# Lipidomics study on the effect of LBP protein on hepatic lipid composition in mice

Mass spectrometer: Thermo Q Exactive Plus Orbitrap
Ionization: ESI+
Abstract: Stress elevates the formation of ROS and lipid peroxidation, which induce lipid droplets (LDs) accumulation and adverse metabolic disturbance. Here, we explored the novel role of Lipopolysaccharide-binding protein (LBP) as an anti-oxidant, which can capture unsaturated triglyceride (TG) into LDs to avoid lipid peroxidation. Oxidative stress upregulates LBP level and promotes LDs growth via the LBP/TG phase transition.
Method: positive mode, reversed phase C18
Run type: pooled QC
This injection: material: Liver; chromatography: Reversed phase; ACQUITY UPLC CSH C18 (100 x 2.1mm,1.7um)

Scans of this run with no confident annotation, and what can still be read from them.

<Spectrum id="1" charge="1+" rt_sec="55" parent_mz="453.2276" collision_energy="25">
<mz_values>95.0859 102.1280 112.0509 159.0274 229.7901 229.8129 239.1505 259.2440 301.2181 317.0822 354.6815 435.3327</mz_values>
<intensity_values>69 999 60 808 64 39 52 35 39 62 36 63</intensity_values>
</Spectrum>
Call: Fragments with one fitting formula: 112.0509 C4H6N3O+, 102.1280 C6H16N+, 95.0859 C7H11+.

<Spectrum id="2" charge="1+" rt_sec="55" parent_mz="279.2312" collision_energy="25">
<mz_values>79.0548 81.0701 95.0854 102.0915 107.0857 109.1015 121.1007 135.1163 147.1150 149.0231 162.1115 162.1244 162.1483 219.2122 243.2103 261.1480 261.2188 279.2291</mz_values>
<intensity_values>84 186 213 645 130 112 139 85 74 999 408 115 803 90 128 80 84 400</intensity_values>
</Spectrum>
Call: Best ion formula, uncertain: C18H31O2+. Some main peaks are unassigned, so the spectrum may be mixed. The spectrum may be mixed.

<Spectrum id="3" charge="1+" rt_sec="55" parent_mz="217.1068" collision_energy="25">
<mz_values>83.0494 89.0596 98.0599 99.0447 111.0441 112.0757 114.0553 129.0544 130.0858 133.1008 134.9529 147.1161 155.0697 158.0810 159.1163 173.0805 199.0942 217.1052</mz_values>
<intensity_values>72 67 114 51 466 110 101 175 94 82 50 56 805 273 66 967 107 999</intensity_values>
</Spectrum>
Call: Fragments with one fitting formula: 112.0757 C6H10NO+, 111.0441 C6H7O2+, 99.0447 C5H7O2+, 89.0596 C4H9O2+, 83.0494 C5H7O+.
